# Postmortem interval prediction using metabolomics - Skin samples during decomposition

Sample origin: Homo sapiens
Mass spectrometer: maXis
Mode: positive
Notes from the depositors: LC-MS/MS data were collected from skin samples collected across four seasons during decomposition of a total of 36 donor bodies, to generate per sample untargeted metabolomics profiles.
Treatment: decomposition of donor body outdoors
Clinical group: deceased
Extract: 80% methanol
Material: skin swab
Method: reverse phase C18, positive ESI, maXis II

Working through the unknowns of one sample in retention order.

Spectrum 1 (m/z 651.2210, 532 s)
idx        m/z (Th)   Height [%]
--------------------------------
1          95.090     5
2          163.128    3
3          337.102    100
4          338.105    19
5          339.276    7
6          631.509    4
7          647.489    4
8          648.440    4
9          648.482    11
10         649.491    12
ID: The ion is C36H36NaO10+. This scan alone may not settle the call.

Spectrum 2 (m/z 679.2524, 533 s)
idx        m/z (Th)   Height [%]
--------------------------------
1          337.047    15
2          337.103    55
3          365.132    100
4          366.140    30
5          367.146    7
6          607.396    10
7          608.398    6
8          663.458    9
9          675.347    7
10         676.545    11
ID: Ranked ion formulas (unconfirmed): C40H39O10+, score 0.18.

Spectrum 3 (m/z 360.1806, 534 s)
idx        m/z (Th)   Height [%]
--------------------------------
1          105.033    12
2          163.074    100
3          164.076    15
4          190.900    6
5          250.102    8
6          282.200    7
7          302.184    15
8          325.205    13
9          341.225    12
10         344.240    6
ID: Tentative composition C20H26NO5+.
Peaks:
- 163.074 C10H11O2+ loss of C10H15NO3
- 105.033 C7H5O+

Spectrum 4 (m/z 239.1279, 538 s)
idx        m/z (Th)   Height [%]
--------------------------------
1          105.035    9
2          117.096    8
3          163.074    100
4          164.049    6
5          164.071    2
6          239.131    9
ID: Likely formula C13H18O4 ([M+H]+, ion C13H19O4+). Class: Benzene and substituted derivatives. This scan alone may not settle the call.
Ranked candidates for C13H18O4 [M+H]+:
- 1-(2-hydroxypropoxy)propan-2-yl benzoate, CC(O)COCC(C)OC(=O)c1ccccc1, p=30%
- 3-(3-hydroxypropoxy)propyl benzoate, O=C(OCCCOCCCO)c1ccccc1, p=11%
- 2-(2-hydroxypropoxy)propyl benzoate, CC(O)COC(C)COC(=O)c1ccccc1, p=5%
- 1-(1-hydroxypropan-2-yloxy)propan-2-yl benzoate, CC(CO)OCC(C)OC(=O)c1ccccc1, p=5%
- 2-(1-hydroxypropan-2-yloxy)propyl benzoate, CC(CO)OC(C)COC(=O)c1ccccc1, p=3%
- something else, p=46%
Peaks:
- 163.074 C10H11O2+ loss of C3H8O2
- 105.035 C7H5O+ loss of C6H14O3

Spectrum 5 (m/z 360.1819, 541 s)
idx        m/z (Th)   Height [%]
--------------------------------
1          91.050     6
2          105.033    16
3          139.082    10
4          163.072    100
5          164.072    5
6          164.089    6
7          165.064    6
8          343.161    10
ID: Tentative composition C20H26NO5+. This scan alone may not settle the call. Much of the strong signal is not assigned to this ion.

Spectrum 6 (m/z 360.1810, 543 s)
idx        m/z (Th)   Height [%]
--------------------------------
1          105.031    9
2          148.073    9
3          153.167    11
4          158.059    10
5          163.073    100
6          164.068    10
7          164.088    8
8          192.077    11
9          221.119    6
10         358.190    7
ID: The ion is C20H26NO5+. This scan alone may not settle the call. Much of the strong signal is not assigned to this ion.

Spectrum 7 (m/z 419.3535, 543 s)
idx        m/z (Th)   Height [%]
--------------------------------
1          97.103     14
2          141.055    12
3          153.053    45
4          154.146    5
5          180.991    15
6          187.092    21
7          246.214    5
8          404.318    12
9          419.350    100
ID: Likely formula C27H46O3 ([M+H]+, ion C27H47O3+). This scan alone may not settle the call.
Ranked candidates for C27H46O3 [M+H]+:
- CCCCCCCCCCCCCCCCCCCCC1=CC(=O)C=C(OC)C1=O (in silico), p=7%
- COc1c(O)cc(O)cc1CCC(C)CCCC(C)CCCC(C)CCC=C(C)C, p=3%
- something else, p=90%
Peaks:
- 419.350 C27H47O3+ precursor
- 153.053 C8H9O3+
- 141.055 C7H9O3+
- 97.103 C7H13+

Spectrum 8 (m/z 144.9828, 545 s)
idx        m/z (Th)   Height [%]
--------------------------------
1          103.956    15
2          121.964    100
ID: Tentative composition C5H2N2NaS+. This scan alone may not settle the call. Much of the strong signal is not assigned to this ion.
